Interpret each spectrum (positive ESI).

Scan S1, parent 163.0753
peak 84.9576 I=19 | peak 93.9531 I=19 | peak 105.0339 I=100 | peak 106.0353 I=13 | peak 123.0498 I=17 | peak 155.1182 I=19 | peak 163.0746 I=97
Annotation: Ion formula probably C10H11O2+. Confidence 0.66. Eluted at 260 s.
Possible structures for C10H10O2 [M+H]+ (probability): 1-(7-methoxycyclohepta-1,3,4,6-tetraen-1-yl)ethanone, COC1=CC=C=CC=C1C(C)=O, p=0.16; 1-hexa-1,3,5-triynoxybutan-2-ol, C#CC#CC#COCC(O)CC, p=0.11; Benzoylacetone, CC(=O)CC(=O)c1ccccc1, p=0.10; not listed, p=0.63
Annotated peaks: 163.0746 precursor; 105.0339 C7H5O+

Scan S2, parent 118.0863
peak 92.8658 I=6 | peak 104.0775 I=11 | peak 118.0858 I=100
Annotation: Ion formula probably C5H12NO2+. A better scan would help confirm this. Eluted at 266 s.

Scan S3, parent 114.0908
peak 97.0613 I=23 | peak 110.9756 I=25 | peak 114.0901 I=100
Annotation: Composition C6H12NO+; not identified further. A better scan would help confirm this. Eluted at 272 s.

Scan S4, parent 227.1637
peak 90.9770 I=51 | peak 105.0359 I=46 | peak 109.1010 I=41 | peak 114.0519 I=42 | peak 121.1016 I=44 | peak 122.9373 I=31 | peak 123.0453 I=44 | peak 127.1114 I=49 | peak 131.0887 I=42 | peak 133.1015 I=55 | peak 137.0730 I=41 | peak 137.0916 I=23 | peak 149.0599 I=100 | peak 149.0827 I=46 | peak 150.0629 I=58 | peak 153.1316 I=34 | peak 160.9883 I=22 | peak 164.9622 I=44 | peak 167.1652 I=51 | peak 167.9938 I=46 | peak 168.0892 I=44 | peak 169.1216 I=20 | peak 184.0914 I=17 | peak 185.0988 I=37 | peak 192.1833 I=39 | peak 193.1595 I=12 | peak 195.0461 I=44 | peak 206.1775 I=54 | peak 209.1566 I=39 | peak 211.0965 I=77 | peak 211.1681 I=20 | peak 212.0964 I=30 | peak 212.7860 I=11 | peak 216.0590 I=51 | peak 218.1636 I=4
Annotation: Ion formula probably C13H23O3+. A better scan would help confirm this. Much of the strong signal is not assigned to this ion. Eluted at 272 s.

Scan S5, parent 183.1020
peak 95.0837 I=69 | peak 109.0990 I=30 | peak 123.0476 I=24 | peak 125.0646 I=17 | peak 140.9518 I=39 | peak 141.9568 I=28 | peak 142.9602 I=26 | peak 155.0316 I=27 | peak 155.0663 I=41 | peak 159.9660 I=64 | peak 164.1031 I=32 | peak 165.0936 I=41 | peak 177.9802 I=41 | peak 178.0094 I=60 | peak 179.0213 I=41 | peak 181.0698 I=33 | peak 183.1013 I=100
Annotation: Composition C10H15O3+; not identified further. A better scan would help confirm this. Much of the strong signal is not assigned to this ion. Eluted at 275 s.

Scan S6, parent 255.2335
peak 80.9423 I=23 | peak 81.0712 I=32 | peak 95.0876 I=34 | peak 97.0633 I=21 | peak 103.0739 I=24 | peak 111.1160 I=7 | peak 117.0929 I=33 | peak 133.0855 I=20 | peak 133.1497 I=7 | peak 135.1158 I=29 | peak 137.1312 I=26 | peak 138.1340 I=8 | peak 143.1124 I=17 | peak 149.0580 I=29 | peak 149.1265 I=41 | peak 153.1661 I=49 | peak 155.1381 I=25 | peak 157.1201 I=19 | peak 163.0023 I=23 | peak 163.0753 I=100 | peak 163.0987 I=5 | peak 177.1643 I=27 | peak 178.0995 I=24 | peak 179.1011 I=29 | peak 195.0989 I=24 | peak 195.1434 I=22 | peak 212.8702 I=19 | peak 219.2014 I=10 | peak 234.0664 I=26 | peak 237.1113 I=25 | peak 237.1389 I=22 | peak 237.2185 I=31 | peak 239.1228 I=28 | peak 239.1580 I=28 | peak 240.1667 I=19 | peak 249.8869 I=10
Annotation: Ion formula probably C16H31O2+. A better scan would help confirm this. Much of the strong signal is not assigned to this ion. Eluted at 278 s.

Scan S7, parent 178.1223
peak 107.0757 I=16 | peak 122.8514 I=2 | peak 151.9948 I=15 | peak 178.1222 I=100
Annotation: Ion formula probably C11H16NO+. A better scan would help confirm this. Eluted at 288 s.

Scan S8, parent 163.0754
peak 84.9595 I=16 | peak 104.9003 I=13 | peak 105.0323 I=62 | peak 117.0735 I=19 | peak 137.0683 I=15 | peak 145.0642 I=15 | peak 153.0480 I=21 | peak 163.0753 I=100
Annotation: Ion C10H11O2+, likely [M+H]+ of C10H10O2; structure open. Eluted at 292 s.

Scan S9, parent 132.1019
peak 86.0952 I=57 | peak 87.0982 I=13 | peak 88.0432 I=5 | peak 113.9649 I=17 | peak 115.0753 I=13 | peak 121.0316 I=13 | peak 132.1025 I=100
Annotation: Composition C6H14NO2+; not identified further. A better scan would help confirm this. Eluted at 295 s.

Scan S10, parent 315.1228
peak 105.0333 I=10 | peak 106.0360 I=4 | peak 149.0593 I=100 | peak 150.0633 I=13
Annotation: Ion C18H19O5+, likely [M+H]+ of C18H18O5; structure open. A better scan would help confirm this. Confidence 0.86. Eluted at 296 s.
Possible structures for C18H18O5 [M+H]+ (probability): Diethylene glycol dibenzoate, O=C(OCCOCCOC(=O)c1ccccc1)c1ccccc1, p=0.39; not listed, p=0.61
Annotated peaks: 149.0593 C9H9O2+; 105.0333 C7H5O+

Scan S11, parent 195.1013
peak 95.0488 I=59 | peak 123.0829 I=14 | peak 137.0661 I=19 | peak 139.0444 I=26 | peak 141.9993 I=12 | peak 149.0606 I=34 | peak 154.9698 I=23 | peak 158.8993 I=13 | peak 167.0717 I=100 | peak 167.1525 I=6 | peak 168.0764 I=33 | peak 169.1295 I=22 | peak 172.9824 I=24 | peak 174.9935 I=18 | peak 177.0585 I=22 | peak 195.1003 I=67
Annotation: Ion C11H15O3+, likely [M+H]+ of C11H14O3; structure open. Eluted at 314 s.

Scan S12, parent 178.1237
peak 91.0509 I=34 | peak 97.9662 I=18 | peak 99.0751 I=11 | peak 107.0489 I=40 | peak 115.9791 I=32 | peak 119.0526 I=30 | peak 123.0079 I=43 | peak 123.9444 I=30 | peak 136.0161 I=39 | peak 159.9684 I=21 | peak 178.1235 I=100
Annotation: Composition C11H16NO+; not identified further. A better scan would help confirm this. Much of the strong signal is not assigned to this ion. Eluted at 320 s.

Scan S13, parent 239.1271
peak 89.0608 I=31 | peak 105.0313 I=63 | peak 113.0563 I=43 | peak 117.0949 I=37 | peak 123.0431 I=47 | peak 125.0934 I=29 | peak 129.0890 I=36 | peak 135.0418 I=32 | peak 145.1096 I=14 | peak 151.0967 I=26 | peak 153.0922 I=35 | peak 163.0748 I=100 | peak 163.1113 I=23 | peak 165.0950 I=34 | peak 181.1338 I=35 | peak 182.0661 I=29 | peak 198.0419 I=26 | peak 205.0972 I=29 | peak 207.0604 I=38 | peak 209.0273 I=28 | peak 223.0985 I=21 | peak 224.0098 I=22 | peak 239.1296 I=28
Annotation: Composition C13H19O4+; not identified further. A better scan would help confirm this. Much of the strong signal is not assigned to this ion. Eluted at 320 s.

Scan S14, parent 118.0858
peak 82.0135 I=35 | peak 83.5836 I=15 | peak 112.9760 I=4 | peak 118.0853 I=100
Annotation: Ion formula probably C5H12NO2+. A better scan would help confirm this. Eluted at 336 s.

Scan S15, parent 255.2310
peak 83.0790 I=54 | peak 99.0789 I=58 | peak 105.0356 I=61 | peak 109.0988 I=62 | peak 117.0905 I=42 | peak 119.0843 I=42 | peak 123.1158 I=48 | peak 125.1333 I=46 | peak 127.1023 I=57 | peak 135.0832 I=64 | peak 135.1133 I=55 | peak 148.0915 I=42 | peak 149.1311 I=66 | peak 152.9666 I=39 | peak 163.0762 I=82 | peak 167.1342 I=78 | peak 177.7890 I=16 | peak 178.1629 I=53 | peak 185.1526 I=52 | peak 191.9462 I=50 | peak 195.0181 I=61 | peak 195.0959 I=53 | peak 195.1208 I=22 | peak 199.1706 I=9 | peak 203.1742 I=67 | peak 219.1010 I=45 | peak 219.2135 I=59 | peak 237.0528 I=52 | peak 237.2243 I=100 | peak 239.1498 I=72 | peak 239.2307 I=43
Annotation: Ion formula probably C16H31O2+. A better scan would help confirm this. Much of the strong signal is not assigned to this ion. Eluted at 342 s.

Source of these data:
Species: Homo sapiens
Acquired on: maXis
Preparation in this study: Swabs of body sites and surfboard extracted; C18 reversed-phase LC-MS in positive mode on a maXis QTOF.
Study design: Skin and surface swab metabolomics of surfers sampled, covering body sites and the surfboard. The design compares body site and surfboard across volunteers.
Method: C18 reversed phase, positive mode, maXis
Material: skin swab: Naval
Dataset: Surferbiome Ireland
MassIVE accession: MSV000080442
